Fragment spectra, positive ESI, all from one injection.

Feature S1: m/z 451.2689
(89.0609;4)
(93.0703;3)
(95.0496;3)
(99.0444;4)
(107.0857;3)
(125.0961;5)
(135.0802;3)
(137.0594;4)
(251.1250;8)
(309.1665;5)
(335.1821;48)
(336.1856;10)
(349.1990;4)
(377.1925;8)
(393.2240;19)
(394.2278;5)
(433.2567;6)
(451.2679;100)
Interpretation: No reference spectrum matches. Formula: undetermined. Fragments with one fitting formula: 125.0961 C8H13O+, 107.0857 C8H11+, 99.0444 C5H7O2+, 95.0496 C6H7O+, 93.0703 C7H9+. Retention 3.6 min.

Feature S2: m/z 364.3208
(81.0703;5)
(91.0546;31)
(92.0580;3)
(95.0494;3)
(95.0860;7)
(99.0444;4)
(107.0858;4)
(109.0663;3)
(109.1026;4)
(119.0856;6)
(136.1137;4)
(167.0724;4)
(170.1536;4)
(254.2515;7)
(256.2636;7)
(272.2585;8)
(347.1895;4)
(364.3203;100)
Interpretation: Best ion formula, uncertain: C23H42NO2+. Estimated probability 0.89. Retention 3.6 min.
Possible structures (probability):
- benzoxonium chloride, CCCCCCCCCCCC[N+](CCO)(CCO)Cc1ccccc1 as [M]+: 24%
- Terminaline, CC(C1CCC2C3CCC4C(O)C(O)CCC4(C)C3CCC21C)N(C)C as [M+H]+: 11%
- none of these: 65%
Assigned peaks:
- 364.3203 C23H42NO2+ (precursor)
- 272.2585 C16H34NO2+ (C7H8 lost)
- 256.2636 C16H34NO+ (C7H8O lost)
- 170.1536 C10H20NO+ (C13H22O lost)
- 119.0856 C9H11+
- 107.0858 C8H11+
- 99.0444 C5H7O2+
- 95.0860 C7H11+
- 95.0494 C6H7O+
- 91.0546 C7H7+
- 81.0703 C6H9+

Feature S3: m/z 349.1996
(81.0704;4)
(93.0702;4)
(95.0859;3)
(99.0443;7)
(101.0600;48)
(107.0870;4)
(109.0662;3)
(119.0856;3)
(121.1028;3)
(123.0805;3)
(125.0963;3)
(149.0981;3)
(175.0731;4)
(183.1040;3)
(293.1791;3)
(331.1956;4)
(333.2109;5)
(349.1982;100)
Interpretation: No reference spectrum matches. Formula: undetermined. Fragments with one fitting formula: 125.0963 C8H13O+, 123.0805 C8H11O+, 119.0856 C9H11+, 101.0600 C5H9O2+, 99.0443 C5H7O2+, 95.0859 C7H11+, 93.0702 C7H9+, 81.0704 C6H9+. Retention 3.7 min.

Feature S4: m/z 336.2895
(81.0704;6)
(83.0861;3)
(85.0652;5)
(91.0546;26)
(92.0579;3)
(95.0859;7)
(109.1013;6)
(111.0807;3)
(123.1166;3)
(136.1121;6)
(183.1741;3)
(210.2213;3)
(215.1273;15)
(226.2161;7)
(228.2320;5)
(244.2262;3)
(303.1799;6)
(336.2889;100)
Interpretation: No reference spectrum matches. Formula: undetermined. Fragments with one fitting formula: 136.1121 C9H14N+, 123.1166 C9H15+, 111.0807 C7H11O+, 109.1013 C8H13+, 95.0859 C7H11+, 91.0546 C7H7+, 85.0652 C5H9O+, 83.0861 C6H11+, 81.0704 C6H9+. Often a marker: 91.0546 (benzyl or tropylium); isomers are possible. Retention 3.1 min.

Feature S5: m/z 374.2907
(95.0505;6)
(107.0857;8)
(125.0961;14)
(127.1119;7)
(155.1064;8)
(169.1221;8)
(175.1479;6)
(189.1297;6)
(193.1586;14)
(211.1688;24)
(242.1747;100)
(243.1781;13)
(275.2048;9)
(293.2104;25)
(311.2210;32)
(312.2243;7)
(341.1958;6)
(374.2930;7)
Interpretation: Best ion formula, uncertain: C20H40NO5+. Estimated probability 0.75. Retention 3.4 min.
Assigned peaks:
- 374.2930 C20H40NO5+ (precursor)
- 311.2210 C18H31O4+ (C2H9NO lost)
- 293.2104 C18H29O3+ (C2H11NO2 lost)
- 242.1747 C13H24NO3+ (C7H16O2 lost)
- 211.1688 C13H23O2+ (C7H17NO3 lost)
- 193.1586 C13H21O+ (C7H19NO4 lost)
- 175.1479 C13H19+ (C7H21NO5 lost)
- 169.1221 C10H17O2+
- 155.1064 C9H15O2+
- 127.1119 C8H15O+
- 125.0961 C8H13O+
- 107.0857 C8H11+

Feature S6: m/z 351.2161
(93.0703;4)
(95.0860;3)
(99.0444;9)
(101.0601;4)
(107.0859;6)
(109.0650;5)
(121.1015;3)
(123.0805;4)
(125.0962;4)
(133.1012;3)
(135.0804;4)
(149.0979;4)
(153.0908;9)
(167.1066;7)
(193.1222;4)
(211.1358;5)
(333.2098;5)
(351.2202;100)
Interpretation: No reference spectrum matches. Candidate ion formulas, none certain: C20H31O5+, score 0.57. Assuming C20H31O5+: fragment formulas: 193.1222 C12H17O2+, 167.1066 C10H15O2+, 153.0908 C9H13O2+, 135.0804 C9H11O+, 125.0962 C8H13O+, 123.0805 C8H11O+, 121.1015 C9H13+, 109.0650 C7H9O+, 107.0859 C8H11+, 101.0601 C5H9O2+, 99.0444 C5H7O2+, 95.0860 C7H11+, 93.0703 C7H9+. Retention 3.3 min.

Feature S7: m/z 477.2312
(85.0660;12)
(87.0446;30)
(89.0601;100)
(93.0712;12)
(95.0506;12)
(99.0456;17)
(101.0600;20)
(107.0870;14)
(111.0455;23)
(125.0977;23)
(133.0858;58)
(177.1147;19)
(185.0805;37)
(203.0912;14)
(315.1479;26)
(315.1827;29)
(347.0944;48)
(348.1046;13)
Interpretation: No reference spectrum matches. Formula: undetermined. Fragments with one fitting formula: 101.0600 C5H9O2+, 89.0601 C4H9O2+, 87.0446 C4H7O2+. Often a marker: 89.0601 (polyethylene glycol unit); isomers are possible. Retention 3.4 min.

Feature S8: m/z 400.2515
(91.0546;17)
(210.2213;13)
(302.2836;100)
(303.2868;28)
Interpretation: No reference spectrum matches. Candidate ion formulas, none certain: C21H38NO4S+, score 0.76. Top candidate: [M+H]+ of C21H37NO4S. Assuming C21H38NO4S+: main product ions: 302.2836 C21H36N+, 210.2213 C14H28N+, 91.0546 C7H7+. Retention 3.6 min.

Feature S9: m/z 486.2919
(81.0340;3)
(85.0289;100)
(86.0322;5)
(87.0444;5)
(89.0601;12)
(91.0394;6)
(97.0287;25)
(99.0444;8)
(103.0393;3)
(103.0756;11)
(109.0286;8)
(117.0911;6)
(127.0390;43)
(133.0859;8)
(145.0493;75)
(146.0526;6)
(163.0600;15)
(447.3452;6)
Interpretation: C21H44NO11+; most likely C21H40O11 as [M+NH4]+. No structure assigned. Estimated probability 0.81. Retention 3.6 min.
Assigned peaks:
- 163.0600 C6H11O5+
- 145.0493 C6H9O4+
- 127.0390 C6H7O3+
- 117.0911 C6H13O2+
- 109.0286 C6H5O2+
- 103.0756 C5H11O2+
- 99.0444 C5H7O2+
- 97.0287 C5H5O2+
- 91.0394 C3H7O3+
- 89.0601 C4H9O2+
- 87.0444 C4H7O2+
- 85.0289 C4H5O2+

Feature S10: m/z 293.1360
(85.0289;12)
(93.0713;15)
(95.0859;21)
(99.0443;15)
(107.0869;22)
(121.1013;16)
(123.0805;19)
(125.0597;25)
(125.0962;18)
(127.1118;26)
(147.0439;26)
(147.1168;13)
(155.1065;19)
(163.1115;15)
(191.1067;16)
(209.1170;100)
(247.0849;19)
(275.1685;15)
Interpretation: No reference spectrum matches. Candidate ion formulas, none certain: C14H20F3O3+, score 0.19. Fragments with one fitting formula: 147.1168 C11H15+, 127.1118 C8H15O+, 125.0962 C8H13O+, 125.0597 C7H9O2+, 123.0805 C8H11O+, 121.1013 C9H13+, 99.0443 C5H7O2+, 95.0859 C7H11+, 85.0289 C4H5O2+. Retention 3.5 min.

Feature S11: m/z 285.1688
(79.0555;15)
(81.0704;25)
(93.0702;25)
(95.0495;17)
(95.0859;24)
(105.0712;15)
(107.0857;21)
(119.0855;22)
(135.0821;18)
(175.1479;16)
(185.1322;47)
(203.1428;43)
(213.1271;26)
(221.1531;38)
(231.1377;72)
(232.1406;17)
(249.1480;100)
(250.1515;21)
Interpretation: C15H25O5+; most likely C15H24O5 as [M+H]+. No structure assigned. Estimated probability 0.84. Retention 3.7 min.
Assigned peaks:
- 249.1480 C15H21O3+ (2 H2O lost)
- 231.1377 C15H19O2+ (3 H2O lost)
- 221.1531 C14H21O2+ (CH2O2 + H2O lost)
- 213.1271 C15H17O+ (H8O4 lost)
- 203.1428 C14H19O+ (CH6O4 lost)
- 185.1322 C14H17+ (CH8O5 lost)
- 175.1479 C13H19+ (C2H6O5 lost)
- 119.0855 C9H11+ (C6H14O5 lost)
- 107.0857 C8H11+ (C7H14O5 lost)
- 95.0859 C7H11+ (C8H14O5 lost)
- 95.0495 C6H7O+ (C9H18O4 lost)
- 93.0702 C7H9+ (C8H16O5 lost)
- 81.0704 C6H9+

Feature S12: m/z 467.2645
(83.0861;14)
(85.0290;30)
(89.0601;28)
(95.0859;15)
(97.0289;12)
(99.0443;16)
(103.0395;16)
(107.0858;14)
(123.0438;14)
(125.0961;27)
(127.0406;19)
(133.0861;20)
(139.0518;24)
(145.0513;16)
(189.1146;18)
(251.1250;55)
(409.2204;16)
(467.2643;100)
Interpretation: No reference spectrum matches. Formula: undetermined. Fragments with one fitting formula: 145.0513 C7H5N4+, 125.0961 C8H13O+, 107.0858 C8H11+, 103.0395 C4H7O3+, 99.0443 C5H7O2+, 97.0289 C5H5O2+, 95.0859 C7H11+, 89.0601 C4H9O2+, 85.0290 C4H5O2+, 83.0861 C6H11+. Often a marker: 89.0601 (polyethylene glycol unit); isomers are possible. Retention 3.5 min.

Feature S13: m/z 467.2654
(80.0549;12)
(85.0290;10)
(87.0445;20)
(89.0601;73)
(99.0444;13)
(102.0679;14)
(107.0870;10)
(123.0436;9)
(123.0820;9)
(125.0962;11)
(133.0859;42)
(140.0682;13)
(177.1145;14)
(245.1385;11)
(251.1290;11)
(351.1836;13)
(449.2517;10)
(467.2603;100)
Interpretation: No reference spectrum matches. Formula: undetermined. Fragments with one fitting formula: 125.0962 C8H13O+, 99.0444 C5H7O2+, 89.0601 C4H9O2+, 87.0445 C4H7O2+, 85.0290 C4H5O2+. Often a marker: 89.0601 (polyethylene glycol unit); isomers are possible. Retention 3.4 min.

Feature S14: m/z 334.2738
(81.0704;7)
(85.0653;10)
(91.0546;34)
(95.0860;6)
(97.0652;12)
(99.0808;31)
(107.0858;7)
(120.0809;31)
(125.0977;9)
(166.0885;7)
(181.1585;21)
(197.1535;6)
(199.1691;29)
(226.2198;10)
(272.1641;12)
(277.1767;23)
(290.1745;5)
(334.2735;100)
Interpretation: Best ion formula, uncertain: C21H36NO2+. Estimated probability 0.80. Retention 3.5 min.
Assigned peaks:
- 334.2735 C21H36NO2+ (precursor)
- 199.1691 C12H23O2+ (C9H13N lost)
- 197.1535 C12H21O2+ (C9H15N lost)
- 181.1585 C12H21O+ (C9H15NO lost)
- 120.0809 C8H10N+
- 107.0858 C8H11+
- 99.0808 C6H11O+
- 97.0652 C6H9O+
- 95.0860 C7H11+
- 91.0546 C7H7+
- 85.0653 C5H9O+
- 81.0704 C6H9+

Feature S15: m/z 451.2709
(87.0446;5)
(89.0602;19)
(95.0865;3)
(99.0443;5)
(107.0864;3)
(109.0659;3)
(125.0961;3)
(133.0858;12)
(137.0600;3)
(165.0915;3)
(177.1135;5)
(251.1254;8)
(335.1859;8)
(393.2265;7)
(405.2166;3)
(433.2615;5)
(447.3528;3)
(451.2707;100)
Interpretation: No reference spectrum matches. Formula: undetermined. Precursor loses H2O to 433.2615. Fragments with one fitting formula: 165.0915 C10H13O2+, 125.0961 C8H13O+, 99.0443 C5H7O2+, 89.0602 C4H9O2+, 87.0446 C4H7O2+. Often a marker: 89.0602 (polyethylene glycol unit); isomers are possible. Retention 3.4 min.

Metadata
Source given for the study: environmental samples
MS platform: Q Exactive
Study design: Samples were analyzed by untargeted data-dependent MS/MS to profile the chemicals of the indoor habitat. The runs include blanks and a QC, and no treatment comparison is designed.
Setting: roommates apartment
Extract: 50% ethanol swab
Material: surface swab
Dataset: MS Human Habitat Group 4
